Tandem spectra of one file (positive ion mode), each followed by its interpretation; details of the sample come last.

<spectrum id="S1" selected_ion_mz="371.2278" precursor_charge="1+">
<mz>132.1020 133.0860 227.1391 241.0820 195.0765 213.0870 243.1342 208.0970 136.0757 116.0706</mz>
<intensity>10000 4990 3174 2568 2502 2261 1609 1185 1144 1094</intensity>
<label>"C6H14NO2+" "" "C11H19N2O3+" "C10H13N2O5+" "C9H11N2O3+" "C9H13N2O4+" "C11H19N2O4+" "C11H14NO3+" "C8H10NO+" "C5H10NO2+"</label>
</spectrum>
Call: Tentative composition C17H31N4O5+. RT = 2.2 min

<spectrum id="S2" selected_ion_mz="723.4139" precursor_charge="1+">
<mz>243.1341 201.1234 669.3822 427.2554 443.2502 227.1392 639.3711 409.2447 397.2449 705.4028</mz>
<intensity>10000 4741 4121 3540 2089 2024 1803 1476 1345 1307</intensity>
<label>"C11H19N2O4+" "C9H17N2O3+" "C31H53N6O10+" "" "" "C11H19N2O3+" "" "" "" "C31H57N6O12+"</label>
</spectrum>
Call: [M+H]+ of C31H58N6O13; a weak lead is CC(=O)N(O)CCCCCNC(=O)CCC(=O)N(O)CCCCCNC(=O)CCC(=O)N(O)CCCCCNCC1(O)OC(CO)C(O)C1O or something close to it. Likely class: Organooxygen compounds. RT = 2.2 min.
Possible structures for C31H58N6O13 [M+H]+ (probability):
  CC(=O)N(O)CCCCCNC(=O)CCC(=O)N(O)CCCCCNC(=O)CCC(=O)N(O)CCCCCNCC1(O)OC(CO)C(O)C1O (0.39)
  none of these (0.61)

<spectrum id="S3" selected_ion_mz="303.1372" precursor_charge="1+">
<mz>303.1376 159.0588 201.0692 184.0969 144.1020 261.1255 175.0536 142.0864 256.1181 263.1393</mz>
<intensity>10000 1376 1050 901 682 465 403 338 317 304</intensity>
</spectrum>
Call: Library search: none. Ranked ion formulas (unconfirmed): C13H23N2O4S+, score 0.83. Top candidate: [M+H]+ of C13H22N2O4S. Under C13H23N2O4S+: fragment formulas: 201.0692 C8H13N2O2S+, 184.0969 C9H14NO3+, 175.0536 C6H11N2O2S+, 159.0588 C6H11N2OS+, 144.1020 C7H14NO2+, 142.0864 C7H12NO2+. RT = 2.2 min

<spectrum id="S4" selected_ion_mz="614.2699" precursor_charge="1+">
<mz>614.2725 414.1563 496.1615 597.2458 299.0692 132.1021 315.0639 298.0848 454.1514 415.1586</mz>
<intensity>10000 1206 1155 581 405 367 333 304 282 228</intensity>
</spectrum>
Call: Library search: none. Ranked ion formulas (unconfirmed): C31H40N3O10+, score 0.31. Low-mass fragments fit 132.1021 C6H14NO2+. RT = 2.2 min

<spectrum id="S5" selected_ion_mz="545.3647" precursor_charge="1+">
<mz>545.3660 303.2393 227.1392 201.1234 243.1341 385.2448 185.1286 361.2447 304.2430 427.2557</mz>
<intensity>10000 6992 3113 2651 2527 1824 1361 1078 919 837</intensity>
<label>"C25H49N6O7+ (precursor)" "C14H31N4O3+" "C11H19N2O3+" "C9H17N2O3+" "C11H19N2O4+" "C18H33N4O5+" "C9H17N2O2+" "C16H33N4O5+" "" "C20H35N4O6+"</label>
</spectrum>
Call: [M+H]+ of C25H48N6O7; a weak lead is CC(=O)N(O)CCCCCNC(=O)CCC(=O)NCCCCCNC(=O)CCC(=O)N(O)CCCCCN or something close to it. Likely class: Fatty Acyls. RT = 2.3 min.
Possible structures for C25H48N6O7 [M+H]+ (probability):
  CC(=O)N(O)CCCCCNC(=O)CCC(=O)N(O)CCCCCNC(=O)CCC(=O)NCCCCCN (0.15)
  CC(=O)NCCCCCNC(=O)CCC(=O)N(O)CCCCCNC(=O)CCC(=O)N(O)CCCCCN (0.08)
  CC(=O)N(O)CCCCCNC(=O)CCC(=O)NCCCCCNC(=O)CCC(=O)N(O)CCCCCN (0.05)
  none of these (0.72)

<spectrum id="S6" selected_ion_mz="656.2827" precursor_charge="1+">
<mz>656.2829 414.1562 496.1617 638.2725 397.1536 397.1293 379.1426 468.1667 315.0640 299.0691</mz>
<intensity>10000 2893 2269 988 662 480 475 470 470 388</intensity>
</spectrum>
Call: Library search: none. No confident formula. Neutral losses: H2O to 638.2725. RT = 2.3 min

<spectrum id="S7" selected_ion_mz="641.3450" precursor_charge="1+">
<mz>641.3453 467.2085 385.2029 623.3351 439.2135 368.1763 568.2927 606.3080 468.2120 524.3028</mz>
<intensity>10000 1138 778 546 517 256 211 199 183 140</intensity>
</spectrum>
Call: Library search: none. Ranked ion formulas (unconfirmed): C30H54N2NaO9S+, score 0.11. Neutral losses: H2O to 623.3351, H2O + NH3 to 606.3080. RT = 2.3 min

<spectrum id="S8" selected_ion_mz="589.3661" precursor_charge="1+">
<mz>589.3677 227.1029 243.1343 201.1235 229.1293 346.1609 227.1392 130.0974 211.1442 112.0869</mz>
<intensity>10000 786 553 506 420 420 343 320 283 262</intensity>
<label>"C25H49N8O8+ (precursor)" "C10H15N2O4+" "C11H19N2O4+" "C9H17N2O3+" "C9H17N4O3+" "C14H24N3O7+" "C11H19N2O3+" "C5H12N3O+" "C11H19N2O2+" "C5H10N3+"</label>
</spectrum>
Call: Tentative composition C25H49N8O8+. This scan alone may not settle the call. RT = 2.4 min

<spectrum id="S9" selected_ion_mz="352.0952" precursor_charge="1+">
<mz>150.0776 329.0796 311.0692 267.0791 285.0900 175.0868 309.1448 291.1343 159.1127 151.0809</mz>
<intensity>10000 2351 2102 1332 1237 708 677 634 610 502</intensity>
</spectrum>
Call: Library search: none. No confident formula. Low-mass fragments fit 150.0776 C6H8N5+. RT = 2.4 min

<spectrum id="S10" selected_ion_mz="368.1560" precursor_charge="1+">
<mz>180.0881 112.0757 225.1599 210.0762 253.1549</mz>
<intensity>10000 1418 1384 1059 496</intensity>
<label>"C7H10N5O+" "C6H10NO+" "C12H21N2O2+" "C10H12NO4+" "C13H21N2O3+"</label>
</spectrum>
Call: Tentative composition C15H22N5O6+. This scan alone may not settle the call. RT = 2.4 min

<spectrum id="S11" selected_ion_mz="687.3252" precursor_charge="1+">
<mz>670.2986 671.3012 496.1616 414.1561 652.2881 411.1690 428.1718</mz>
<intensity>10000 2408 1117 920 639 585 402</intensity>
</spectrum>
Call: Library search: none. Ranked ion formulas (unconfirmed): C37H48N2NaO9+, score 0.24; C34H47N4O11+, score 0.13. Neutral losses: NH3 to 670.2986. RT = 2.5 min

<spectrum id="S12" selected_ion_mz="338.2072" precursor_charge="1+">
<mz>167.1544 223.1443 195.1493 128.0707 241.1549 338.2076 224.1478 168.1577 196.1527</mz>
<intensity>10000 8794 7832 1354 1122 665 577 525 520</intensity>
<label>"C10H19N2+" "C12H19N2O2+" "C11H19N2O+" "C6H10NO2+" "C12H21N2O3+" "C17H28N3O4+ (precursor)" "" "" ""</label>
</spectrum>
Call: Ion C17H28N3O4+, likely [M+H]+ of C17H27N3O4; structure open. Likely class: Carboxylic acids and derivatives. RT = 2.5 min

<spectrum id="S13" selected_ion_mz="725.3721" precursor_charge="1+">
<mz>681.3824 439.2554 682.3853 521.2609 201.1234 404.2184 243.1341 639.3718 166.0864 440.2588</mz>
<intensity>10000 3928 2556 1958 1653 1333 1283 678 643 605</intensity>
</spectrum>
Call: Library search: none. No confident formula. Neutral losses: CO2 to 681.3824. RT = 2.5 min

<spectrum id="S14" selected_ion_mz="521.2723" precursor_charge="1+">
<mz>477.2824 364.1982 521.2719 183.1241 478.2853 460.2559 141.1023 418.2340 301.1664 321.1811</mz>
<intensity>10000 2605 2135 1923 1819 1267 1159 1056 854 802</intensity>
<label>"C23H37N6O5+" "C17H26N5O4+" "C24H37N6O7+ (precursor)" "C8H15N4O+" "" "C23H34N5O5+" "C7H13N2O+" "C22H32N3O5+" "C16H21N4O2+" "C17H25N2O4+"</label>
</spectrum>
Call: Tentative composition C24H37N6O7+. RT = 2.5 min

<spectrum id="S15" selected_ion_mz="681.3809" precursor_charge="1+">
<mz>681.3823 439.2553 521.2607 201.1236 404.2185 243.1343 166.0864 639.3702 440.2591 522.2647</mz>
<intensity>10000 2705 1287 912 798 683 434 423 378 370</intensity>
<label>"C32H53N6O10+ (precursor)" "" "C25H37N4O8+" "C9H17N2O3+" "C21H30N3O5+" "C11H19N2O4+" "C9H12NO2+" "C30H51N6O9+" "" ""</label>
</spectrum>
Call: Ion C32H53N6O10+, likely [M+H]+ of C32H52N6O10; structure open. RT = 2.5 min

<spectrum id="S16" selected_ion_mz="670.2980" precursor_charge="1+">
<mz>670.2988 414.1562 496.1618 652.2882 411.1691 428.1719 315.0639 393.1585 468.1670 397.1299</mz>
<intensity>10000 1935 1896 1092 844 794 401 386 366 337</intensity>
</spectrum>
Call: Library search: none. Ranked ion formulas (unconfirmed): C34H44N3O11+, score 0.25. Neutral losses: H2O to 652.2882. RT = 2.5 min

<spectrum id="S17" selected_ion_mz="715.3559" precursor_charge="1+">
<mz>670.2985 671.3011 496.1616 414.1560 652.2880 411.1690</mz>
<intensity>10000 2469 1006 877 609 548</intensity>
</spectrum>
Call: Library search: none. Ranked ion formulas (unconfirmed): C39H52N2NaO9+, score 0.08. Neutral losses: C2H7N to 670.2985. RT = 2.5 min

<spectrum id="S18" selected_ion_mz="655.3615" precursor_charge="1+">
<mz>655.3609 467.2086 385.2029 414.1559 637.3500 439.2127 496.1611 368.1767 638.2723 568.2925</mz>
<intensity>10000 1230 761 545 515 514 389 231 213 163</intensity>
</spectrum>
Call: Tentative composition C28H52N6NaO10+. This ion alone may not settle the call. RT = 2.6 min

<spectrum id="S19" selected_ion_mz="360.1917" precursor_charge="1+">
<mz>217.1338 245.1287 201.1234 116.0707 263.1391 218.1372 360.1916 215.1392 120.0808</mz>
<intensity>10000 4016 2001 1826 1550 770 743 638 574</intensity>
<label>"C13H17N2O+" "C14H17N2O2+" "C9H17N2O3+" "C5H10NO2+" "C14H19N2O3+" "" "C19H26N3O4+ (precursor)" "C10H19N2O3+" "C8H10N+"</label>
</spectrum>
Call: Likely Pro-Phe-Pro, O=C(NC(Cc1ccccc1)C(=O)N1CCCC1C(=O)O)C1CCCN1 or a close isomer (C19H25N3O4, [M+H]+). RT = 2.6 min.
Possible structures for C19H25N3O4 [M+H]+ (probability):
  Pro-Phe-Pro, O=C(NC(Cc1ccccc1)C(=O)N1CCCC1C(=O)O)C1CCCN1 (0.72)
  Phe-Pro-Pro, NC(Cc1ccccc1)C(=O)N1CCCC1C(=O)N1CCCC1C(=O)O (0.08)
  none of these (0.20)

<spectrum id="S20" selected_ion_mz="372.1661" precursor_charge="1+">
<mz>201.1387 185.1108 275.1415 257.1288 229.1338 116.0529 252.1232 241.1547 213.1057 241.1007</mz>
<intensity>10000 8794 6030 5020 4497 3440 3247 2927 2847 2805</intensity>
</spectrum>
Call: Tentative composition C17H26NO8+. This scan alone may not settle the call. Much of the strong signal is not assigned to this ion. RT = 2.6 min

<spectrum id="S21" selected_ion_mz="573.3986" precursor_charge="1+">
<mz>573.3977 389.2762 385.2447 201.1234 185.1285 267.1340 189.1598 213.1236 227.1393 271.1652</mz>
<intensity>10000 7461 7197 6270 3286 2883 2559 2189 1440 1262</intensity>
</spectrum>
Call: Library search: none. No confident formula. RT = 2.6 min

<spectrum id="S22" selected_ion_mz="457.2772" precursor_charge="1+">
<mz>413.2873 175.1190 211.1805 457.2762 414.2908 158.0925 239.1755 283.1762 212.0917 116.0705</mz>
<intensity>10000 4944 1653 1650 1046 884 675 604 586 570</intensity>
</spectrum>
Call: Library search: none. Ranked ion formulas (unconfirmed): C20H37N6O6+, score 0.26. Neutral losses: CO2 to 413.2873. Low-mass fragments fit 158.0925 C6H12N3O2+, 116.0705 C5H10NO2+. RT = 2.6 min

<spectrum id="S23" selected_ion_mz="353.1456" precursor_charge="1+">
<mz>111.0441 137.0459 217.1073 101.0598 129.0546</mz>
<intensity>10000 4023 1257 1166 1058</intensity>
<label>"C6H7O2+" "C5H5N4O+" "C10H17O5+" "C5H9O2+" "C6H9O3+"</label>
</spectrum>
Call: Tentative composition C15H21N4O6+. RT = 2.7 min

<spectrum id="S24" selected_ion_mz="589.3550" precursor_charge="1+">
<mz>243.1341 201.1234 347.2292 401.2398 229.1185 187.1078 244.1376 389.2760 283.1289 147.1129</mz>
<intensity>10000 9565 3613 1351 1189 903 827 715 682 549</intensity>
<label>"C11H19N2O4+" "C9H17N2O3+" "C15H31N4O5+" "C18H33N4O6+" "C10H17N2O4+" "C8H15N2O3+" "" "C18H37N4O5+" "C13H19N2O5+" "C6H15N2O2+"</label>
</spectrum>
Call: [M+H]+ of C26H48N6O9; a weak lead is CC(=O)N(O)CCCCCNC(=O)CCC(=O)N(O)CCCCCNC(=O)CCC(=O)N(O)CCCCCNC=O or something close to it. Likely class: Fatty Acyls. RT = 2.7 min.
Possible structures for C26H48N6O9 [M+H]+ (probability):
  CC(=O)N(O)CCCCCNC(=O)CCC(=O)N(O)CCCCCNC(=O)CCC(=O)N(O)CCCCCNC=O (0.15)
  CC(=O)NCCCCN(O)C(=O)CCC(=O)NCCCCCN(O)C(=O)CCC(=O)NCCCCCN(O)C(C)=O (in silico) (0.04)
  CC(=O)N(O)CCCCCNC(=O)CCC(=O)N(O)CCCCCNC(=O)CCC(=O)NCCCCC(N)C(=O)O (in silico) (0.03)
  none of these (0.78)

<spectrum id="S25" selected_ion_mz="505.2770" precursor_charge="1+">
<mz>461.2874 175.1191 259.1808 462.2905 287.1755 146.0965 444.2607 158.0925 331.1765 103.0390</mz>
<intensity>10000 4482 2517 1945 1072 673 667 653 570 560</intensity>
<label>"C23H37N6O4+" "C6H15N4O2+" "C16H23N2O+" "" "C17H23N2O2+" "C10H12N+" "C23H34N5O4+" "C6H12N3O2+" "C17H23N4O3+" "C4H7O3+"</label>
</spectrum>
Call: Ion C24H37N6O6+, likely [M+H]+ of C24H36N6O6; structure open. RT = 2.7 min

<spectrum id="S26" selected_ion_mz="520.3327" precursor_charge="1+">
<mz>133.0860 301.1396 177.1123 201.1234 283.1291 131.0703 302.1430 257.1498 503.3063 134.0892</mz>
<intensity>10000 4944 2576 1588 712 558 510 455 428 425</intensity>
<label>"C6H13O3+" "" "C8H17O4+" "" "" "C6H11O3+" "" "" "C22H47O12+" ""</label>
</spectrum>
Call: Tentative composition C22H50NO12+. RT = 2.7 min

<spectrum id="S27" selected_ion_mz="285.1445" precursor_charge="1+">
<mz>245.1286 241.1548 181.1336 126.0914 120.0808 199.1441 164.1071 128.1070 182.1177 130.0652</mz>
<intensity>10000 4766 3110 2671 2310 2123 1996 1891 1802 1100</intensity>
<label>"" "C12H21N2O3+" "C10H17N2O+" "C7H12NO+" "C8H10N+" "C10H19N2O2+" "C10H14NO+" "C7H14NO+" "C10H16NO2+" "C9H8N+"</label>
</spectrum>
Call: Tentative composition C13H21N2O5+. RT = 2.8 min

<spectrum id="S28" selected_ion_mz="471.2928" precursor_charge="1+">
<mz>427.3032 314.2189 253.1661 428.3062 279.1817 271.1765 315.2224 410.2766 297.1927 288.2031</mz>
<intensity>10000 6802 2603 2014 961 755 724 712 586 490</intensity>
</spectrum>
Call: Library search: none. No confident formula. Neutral losses: CO2 to 427.3032. RT = 2.8 min

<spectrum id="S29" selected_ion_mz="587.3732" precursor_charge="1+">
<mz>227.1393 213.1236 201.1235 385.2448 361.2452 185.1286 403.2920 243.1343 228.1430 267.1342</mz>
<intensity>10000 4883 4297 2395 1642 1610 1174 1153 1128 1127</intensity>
<label>"C11H19N2O3+" "C10H17N2O3+" "C9H17N2O3+" "C18H33N4O5+" "C16H33N4O5+" "C9H17N2O2+" "C19H39N4O5+" "C11H19N2O4+" "" "C13H19N2O4+"</label>
</spectrum>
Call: Tentatively CC(=O)NCCCCCNC(=O)CCC(=O)N(O)CCCCCNC(=O)CCC(=O)N(O)CCCCCNC(C)=O (C27H50N6O8, [M+H]+). Likely class: Fatty Acyls. RT = 2.8 min.
Possible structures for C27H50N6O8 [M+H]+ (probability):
  CC(=O)NCCCCCNC(=O)CCC(=O)N(O)CCCCCNC(=O)CCC(=O)N(O)CCCCCNC(C)=O (0.55)
  CC(=O)NCCCCCNC(=O)CCC(=O)NCCCCCN(O)C(=O)CCC(=O)NCCCCCN(O)C(C)=O (0.12)
  none of these (0.33)

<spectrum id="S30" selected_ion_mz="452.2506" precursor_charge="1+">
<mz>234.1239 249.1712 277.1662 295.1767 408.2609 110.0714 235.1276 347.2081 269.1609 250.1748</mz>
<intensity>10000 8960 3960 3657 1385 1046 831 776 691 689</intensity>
<label>"C12H16N3O2+" "C13H21N4O+" "C14H21N4O2+" "C14H23N4O3+" "C20H34N5O4+" "C5H8N3+" "" "C18H27N4O3+" "C12H21N4O3+" ""</label>
</spectrum>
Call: Tentative composition C21H34N5O6+. RT = 2.8 min

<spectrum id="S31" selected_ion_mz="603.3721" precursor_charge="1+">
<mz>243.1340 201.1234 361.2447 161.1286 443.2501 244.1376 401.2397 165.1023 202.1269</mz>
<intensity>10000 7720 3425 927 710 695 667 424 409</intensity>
<label>"C11H19N2O4+" "C9H17N2O3+" "C16H33N4O5+" "C7H17N2O2+" "C20H35N4O7+" "" "C18H33N4O6+" "C9H13N2O+" ""</label>
</spectrum>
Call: Likely CC(=O)NCCCCCN(O)C(=O)CCC(=O)NCCCCCN(O)C(=O)CCC(=O)NCCCCCN(O)C(C)=O or a close isomer (C27H50N6O9, [M+H]+). RT = 2.9 min.
Possible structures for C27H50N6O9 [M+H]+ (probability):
  CC(=O)NCCCCCN(O)C(=O)CCC(=O)NCCCCCN(O)C(=O)CCC(=O)NCCCCCN(O)C(C)=O (0.19)
  none of these (0.81)

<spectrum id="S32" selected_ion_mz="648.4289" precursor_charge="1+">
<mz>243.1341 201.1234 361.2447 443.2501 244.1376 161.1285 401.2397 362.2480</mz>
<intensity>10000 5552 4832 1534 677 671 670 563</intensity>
<label>"C11H19N2O4+" "C9H17N2O3+" "C16H33N4O5+" "C20H35N4O7+" "" "C7H17N2O2+" "C18H33N4O6+" ""</label>
</spectrum>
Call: Tentatively CC(=O)N(O)CCCCCNC(=O)CCC(=O)N(O)CCCCCNC(=O)CCC(=O)N(O)CCCCCNC(=O)C(C)C (C29H54N6O9, [M+NH4]+). Likely class: Fatty Acyls. RT = 2.9 min.
Possible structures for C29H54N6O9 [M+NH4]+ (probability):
  CC(=O)N(O)CCCCCNC(=O)CCC(=O)N(O)CCCCCNC(=O)CCC(=O)N(O)CCCCCNC(=O)C(C)C (0.52)
  CCCC(=O)NCCCCCN(O)C(=O)CCC(=O)NCCCCCN(O)C(=O)CCC(=O)NCCCCCN(O)C(C)=O (0.15)
  none of these (0.33)

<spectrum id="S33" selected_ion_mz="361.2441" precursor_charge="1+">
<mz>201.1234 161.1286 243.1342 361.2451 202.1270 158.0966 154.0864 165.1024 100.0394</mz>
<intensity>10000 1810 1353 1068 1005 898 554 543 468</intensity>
<label>"C9H17N2O3+" "C7H17N2O2+" "C11H19N2O4+ (piece *C(=O)CCC(=O)NCCCCCN(O)C(C)=O)" "C16H33N4O5+ (precursor)" "" "C11H12N+" "C8H12NO2+" "C9H13N2O+" "C4H6NO2+"</label>
</spectrum>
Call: [M+H]+ of C16H32N4O5, probably CC(=O)N(O)CCCCCNC(=O)CCC(=O)N(O)CCCCCN. Likely class: Fatty Acyls. RT = 2.9 min.
Possible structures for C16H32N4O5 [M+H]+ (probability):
  CC(=O)N(O)CCCCCNC(=O)CCC(=O)N(O)CCCCCN (0.73)
  none of these (0.27)

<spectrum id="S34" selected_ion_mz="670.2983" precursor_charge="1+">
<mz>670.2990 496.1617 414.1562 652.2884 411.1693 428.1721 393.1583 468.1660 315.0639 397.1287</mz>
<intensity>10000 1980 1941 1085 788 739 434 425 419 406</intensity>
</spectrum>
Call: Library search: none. Ranked ion formulas (unconfirmed): C37H45NNaO9+, score 0.21. Neutral losses: H2O to 652.2884. RT = 2.9 min

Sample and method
Organism or sample type: Chryseobacterium sp. OV705
Instrument: Q Exactive
Strain: Chryseobacterium sp. OV705
Method: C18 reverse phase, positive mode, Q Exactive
Material: culture supernatant
Extract: methanol-water (1:1)
Medium: R2A
Dataset: Populus trees 153 microbial isolates
